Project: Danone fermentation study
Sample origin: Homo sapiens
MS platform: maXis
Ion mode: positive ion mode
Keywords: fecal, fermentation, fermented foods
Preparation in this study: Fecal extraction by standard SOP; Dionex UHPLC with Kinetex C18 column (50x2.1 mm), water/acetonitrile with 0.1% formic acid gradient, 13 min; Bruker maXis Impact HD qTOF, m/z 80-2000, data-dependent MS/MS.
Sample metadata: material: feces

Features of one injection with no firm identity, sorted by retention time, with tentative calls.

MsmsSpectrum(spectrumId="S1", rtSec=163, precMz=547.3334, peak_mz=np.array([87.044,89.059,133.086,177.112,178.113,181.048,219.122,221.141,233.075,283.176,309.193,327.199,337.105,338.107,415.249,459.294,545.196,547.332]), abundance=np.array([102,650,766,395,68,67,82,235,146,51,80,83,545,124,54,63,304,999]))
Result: [M+H]+ of C24H50O13; best candidate, uncertain: dodecaethylene glycol, OCCOCCOCCOCCOCCOCCOCCOCCOCCOCCOCCOCCO. Likely class: Organooxygen compounds.
Assigned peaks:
m/z 87.044 C4H7O2+
m/z 89.059 C4H9O2+
m/z 133.086 C6H13O3+
m/z 177.112 C8H17O4+
m/z 219.122 C10H19O5+
m/z 283.176 C12H27O7+
m/z 547.332 C24H51O13+ (precursor)
Structure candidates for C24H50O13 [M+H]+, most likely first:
dodecaethylene glycol, OCCOCCOCCOCCOCCOCCOCCOCCOCCOCCOCCOCCO 0.58
not listed 0.42

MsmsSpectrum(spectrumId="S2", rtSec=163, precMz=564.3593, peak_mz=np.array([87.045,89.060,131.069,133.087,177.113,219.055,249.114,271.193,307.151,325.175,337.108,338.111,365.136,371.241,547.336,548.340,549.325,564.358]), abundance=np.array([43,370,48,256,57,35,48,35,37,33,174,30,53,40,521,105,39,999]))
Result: The ion is C24H54NO13+.

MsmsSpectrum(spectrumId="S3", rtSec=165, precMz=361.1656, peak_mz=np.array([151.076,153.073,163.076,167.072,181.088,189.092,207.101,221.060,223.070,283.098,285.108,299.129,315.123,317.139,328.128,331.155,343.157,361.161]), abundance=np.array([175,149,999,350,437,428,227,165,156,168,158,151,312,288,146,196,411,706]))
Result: Precursor loses CH2O to 331.155, C2H6O to 315.123.

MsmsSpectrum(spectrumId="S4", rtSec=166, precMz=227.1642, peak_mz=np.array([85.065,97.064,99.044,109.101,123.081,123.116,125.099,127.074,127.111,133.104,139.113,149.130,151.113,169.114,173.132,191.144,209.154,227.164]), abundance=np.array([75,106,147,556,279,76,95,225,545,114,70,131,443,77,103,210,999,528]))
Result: Likely formula C13H22O3 ([M+H]+, ion C13H23O3+).
Assigned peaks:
m/z 85.065 C5H9O+
m/z 97.064 C6H9O+
m/z 99.044 C5H7O2+
m/z 109.101 C8H13+
m/z 123.116 C9H15+
m/z 127.111 C8H15O+
m/z 173.132 C13H17+ loss of 3 H2O
m/z 209.154 C13H21O2+ loss of H2O
m/z 227.164 C13H23O3+ (precursor)
Structure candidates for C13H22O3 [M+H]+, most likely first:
6,6-dimethyl-2,5,10-undecanetrione, CC(=O)CCCC(C)(C)C(=O)CCC(C)=O 0.19
not listed 0.81

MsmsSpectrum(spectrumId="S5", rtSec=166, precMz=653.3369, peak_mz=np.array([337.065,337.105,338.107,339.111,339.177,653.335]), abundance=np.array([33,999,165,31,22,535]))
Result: Ion formula probably C28H54NaO15+. Another ion of the same compound would help confirm this.

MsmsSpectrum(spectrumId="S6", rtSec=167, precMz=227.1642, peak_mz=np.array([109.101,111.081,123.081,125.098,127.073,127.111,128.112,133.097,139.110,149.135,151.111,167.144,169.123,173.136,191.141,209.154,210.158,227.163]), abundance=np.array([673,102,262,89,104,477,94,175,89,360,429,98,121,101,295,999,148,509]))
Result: Likely formula C13H22O3 ([M+H]+, ion C13H23O3+).
Assigned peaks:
m/z 109.101 C8H13+
m/z 111.081 C7H11O+
m/z 123.081 C8H11O+
m/z 127.111 C8H15O+
m/z 167.144 C11H19O+ loss of C2H4O2
m/z 169.123 C10H17O2+ loss of C3H6O
m/z 209.154 C13H21O2+ loss of H2O
m/z 227.163 C13H23O3+ (precursor)
Structure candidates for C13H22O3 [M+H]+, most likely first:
6,6-dimethyl-2,5,10-undecanetrione, CC(=O)CCCC(C)(C)C(=O)CCC(C)=O 0.19
not listed 0.81

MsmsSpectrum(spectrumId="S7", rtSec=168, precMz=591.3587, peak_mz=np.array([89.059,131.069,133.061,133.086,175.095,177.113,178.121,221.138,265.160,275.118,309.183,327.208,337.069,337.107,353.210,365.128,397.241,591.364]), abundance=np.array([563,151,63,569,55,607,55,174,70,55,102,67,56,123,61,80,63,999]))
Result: By mass alone: 133.086 C6H13O3+, 89.059 C4H9O2+. Commonly read as 133.086 (polyethylene glycol unit), 89.059 (polyethylene glycol unit), though other structures fit.

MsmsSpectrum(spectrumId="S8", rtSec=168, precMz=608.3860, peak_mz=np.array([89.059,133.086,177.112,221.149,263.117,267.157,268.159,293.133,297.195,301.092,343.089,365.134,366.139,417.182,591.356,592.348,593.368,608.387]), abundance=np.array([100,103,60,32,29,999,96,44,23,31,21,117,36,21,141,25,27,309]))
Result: Ion formula probably C26H58NO14+.

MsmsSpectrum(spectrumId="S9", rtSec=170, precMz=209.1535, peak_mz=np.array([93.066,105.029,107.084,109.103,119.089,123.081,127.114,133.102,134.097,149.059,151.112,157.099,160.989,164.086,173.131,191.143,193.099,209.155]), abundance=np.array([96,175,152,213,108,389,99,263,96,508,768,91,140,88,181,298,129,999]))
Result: Likely formula C13H20O2 ([M+H]+, ion C13H21O2+).

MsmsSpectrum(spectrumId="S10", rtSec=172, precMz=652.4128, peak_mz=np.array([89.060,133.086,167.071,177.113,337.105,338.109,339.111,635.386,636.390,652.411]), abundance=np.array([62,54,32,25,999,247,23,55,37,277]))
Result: Ion formula probably C28H62NO15+.

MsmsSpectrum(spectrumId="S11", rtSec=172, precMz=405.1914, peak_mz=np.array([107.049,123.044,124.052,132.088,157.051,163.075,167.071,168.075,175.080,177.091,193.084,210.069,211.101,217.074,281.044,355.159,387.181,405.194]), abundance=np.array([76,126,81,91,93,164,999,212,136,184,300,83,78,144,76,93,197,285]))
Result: The ion is C22H29O7+.

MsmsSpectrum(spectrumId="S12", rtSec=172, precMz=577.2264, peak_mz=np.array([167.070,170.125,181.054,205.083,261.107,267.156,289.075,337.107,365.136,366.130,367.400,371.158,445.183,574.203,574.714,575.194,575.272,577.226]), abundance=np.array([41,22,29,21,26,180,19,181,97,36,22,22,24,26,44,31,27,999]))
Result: Ion formula probably C27H38NaO12+. This scan alone may not settle the call.
Assigned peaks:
m/z 167.070 C9H11O3+
m/z 205.083 C10H14NaO3+
m/z 267.156 C13H24NaO4+
m/z 289.075 C8H17O11+
m/z 365.136 C20H22NaO5+
m/z 366.130 C18H22O8+•
m/z 445.183 C22H30NaO8+
m/z 577.226 C27H38NaO12+ (precursor)

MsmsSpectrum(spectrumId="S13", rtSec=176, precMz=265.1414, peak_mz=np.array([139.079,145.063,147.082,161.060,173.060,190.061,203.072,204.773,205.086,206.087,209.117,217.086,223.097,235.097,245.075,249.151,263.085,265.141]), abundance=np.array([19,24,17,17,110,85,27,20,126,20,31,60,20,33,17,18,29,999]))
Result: Ion formula probably C13H22NaO4+. This scan alone may not settle the call.

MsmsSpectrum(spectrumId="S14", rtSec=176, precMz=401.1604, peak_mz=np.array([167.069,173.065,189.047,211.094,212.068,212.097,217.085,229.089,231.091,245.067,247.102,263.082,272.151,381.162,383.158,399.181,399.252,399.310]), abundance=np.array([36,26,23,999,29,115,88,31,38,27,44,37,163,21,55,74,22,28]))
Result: The ion is C22H25O7+. This scan alone may not settle the call. Some main peaks are unassigned, so the spectrum may be mixed.

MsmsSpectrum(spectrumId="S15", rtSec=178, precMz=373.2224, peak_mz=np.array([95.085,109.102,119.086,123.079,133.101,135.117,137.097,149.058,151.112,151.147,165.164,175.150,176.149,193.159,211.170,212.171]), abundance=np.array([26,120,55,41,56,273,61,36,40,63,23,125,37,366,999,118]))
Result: Tentatively CC1=C(CCC(C)OC2OC(CO)C(O)C(O)C2O)C(C)(C)CC(=O)C1 or a related isomer (C19H32O7, [M+H]+).
Assigned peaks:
m/z 109.102 C8H13+
m/z 119.086 C9H11+
m/z 123.079 C8H11O+
m/z 133.101 C10H13+
m/z 135.117 C10H15+
m/z 137.097 C9H13O+
m/z 193.159 C13H21O+
m/z 211.170 C13H23O2+
Structure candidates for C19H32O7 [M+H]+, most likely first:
CC1=C(CCC(C)OC2OC(CO)C(O)C(O)C2O)C(C)(C)CC(=O)C1 0.56
not listed 0.44

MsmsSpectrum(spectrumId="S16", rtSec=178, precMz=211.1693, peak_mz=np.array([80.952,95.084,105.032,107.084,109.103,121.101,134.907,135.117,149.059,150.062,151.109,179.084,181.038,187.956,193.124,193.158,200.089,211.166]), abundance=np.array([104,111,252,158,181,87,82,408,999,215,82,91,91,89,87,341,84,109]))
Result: Ion formula probably C13H23O2+. Possibly formed in the source.

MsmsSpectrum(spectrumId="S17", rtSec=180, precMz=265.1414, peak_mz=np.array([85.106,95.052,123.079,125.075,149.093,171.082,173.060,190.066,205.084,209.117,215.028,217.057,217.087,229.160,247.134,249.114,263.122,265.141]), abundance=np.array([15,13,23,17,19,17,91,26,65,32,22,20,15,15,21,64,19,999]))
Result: Ion formula probably C13H22NaO4+. This scan alone may not settle the call.

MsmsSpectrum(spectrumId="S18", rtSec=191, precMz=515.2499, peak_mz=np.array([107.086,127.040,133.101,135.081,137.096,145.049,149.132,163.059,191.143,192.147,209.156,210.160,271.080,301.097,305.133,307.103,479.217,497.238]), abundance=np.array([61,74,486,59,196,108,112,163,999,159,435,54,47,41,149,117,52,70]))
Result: Likely formula C25H38O11 ([M+H]+, ion C25H39O11+).
Assigned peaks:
m/z 107.086 C8H11+
m/z 133.101 C10H13+
m/z 137.096 C9H13O+
m/z 145.049 C6H9O4+
m/z 149.132 C11H17+
m/z 163.059 C6H11O5+
m/z 191.143 C13H19O+
m/z 271.080 C12H15O7+
m/z 307.103 C12H19O9+
m/z 497.238 C25H37O10+ loss of H2O
Structure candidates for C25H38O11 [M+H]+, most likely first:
CC1=CC(=O)CC(C)(C)C1C=CC(C)OC1OC(CO)C(O)C(OC(=O)CC(C)(O)CC(=O)O)C1O (in silico) 0.09
CC1=CC(=O)CC(C)(C)C1C=CC(C)OC1OC(COC(=O)CC(C)(O)CC(=O)O)C(O)C(O)C1O (in silico) 0.09
not listed 0.82

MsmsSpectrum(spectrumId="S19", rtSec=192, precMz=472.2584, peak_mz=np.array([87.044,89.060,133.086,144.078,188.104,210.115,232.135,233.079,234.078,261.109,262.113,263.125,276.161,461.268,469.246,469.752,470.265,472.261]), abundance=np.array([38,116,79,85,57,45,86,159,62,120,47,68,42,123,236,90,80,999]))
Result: By mass alone: 133.086 C6H13O3+, 89.060 C4H9O2+, 87.044 C4H7O2+. Commonly read as 133.086 (polyethylene glycol unit), 89.060 (polyethylene glycol unit), though other structures fit.

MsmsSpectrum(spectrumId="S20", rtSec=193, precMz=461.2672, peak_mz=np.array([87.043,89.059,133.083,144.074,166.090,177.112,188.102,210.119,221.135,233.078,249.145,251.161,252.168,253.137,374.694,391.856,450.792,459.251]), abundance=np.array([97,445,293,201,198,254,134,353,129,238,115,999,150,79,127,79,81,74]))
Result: Ion formula probably C25H37N2O6+. This scan alone may not settle the call.
Assigned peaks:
m/z 87.043 C4H7O2+
m/z 249.145 C10H21N2O5+
m/z 251.161 C10H23N2O5+

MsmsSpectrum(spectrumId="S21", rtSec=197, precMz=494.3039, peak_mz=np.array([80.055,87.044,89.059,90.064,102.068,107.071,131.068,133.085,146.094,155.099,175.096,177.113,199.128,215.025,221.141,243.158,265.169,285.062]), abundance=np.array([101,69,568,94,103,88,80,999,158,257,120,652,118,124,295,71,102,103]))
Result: By mass alone: 89.059 C4H9O2+, 87.044 C4H7O2+. Commonly read as 89.059 (polyethylene glycol unit), though other structures fit.

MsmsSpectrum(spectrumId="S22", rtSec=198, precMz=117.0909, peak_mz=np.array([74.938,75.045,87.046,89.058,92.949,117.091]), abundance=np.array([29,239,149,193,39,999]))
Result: Likely formula C6H12O2 ([M+H]+, ion C6H13O2+).

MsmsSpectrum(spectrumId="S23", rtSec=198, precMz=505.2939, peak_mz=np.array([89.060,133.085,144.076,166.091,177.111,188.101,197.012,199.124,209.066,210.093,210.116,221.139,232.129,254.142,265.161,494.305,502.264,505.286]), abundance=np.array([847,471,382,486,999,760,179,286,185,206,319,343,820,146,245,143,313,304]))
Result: By mass alone: 144.076 C5H10N3O2+, 89.060 C4H9O2+. Commonly read as 89.060 (polyethylene glycol unit), though other structures fit.

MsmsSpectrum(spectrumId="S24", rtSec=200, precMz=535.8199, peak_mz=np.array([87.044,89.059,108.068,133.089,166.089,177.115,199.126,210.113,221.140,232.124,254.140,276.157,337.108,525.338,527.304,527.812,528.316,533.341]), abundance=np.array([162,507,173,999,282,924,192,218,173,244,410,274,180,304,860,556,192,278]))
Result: By mass alone: 89.059 C4H9O2+, 87.044 C4H7O2+. Commonly read as 89.059 (polyethylene glycol unit), though other structures fit.

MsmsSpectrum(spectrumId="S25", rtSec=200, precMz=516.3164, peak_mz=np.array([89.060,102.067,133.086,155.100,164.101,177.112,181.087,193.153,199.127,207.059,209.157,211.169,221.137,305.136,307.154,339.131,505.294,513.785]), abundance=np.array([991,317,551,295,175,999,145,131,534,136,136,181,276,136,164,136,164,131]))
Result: Ion formula probably C26H46NO9+.
Assigned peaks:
m/z 89.060 C4H9O2+
m/z 133.086 C6H13O3+
m/z 177.112 C8H17O4+
m/z 181.087 C10H13O3+
m/z 211.169 C13H23O2+
m/z 221.137 C10H21O5+
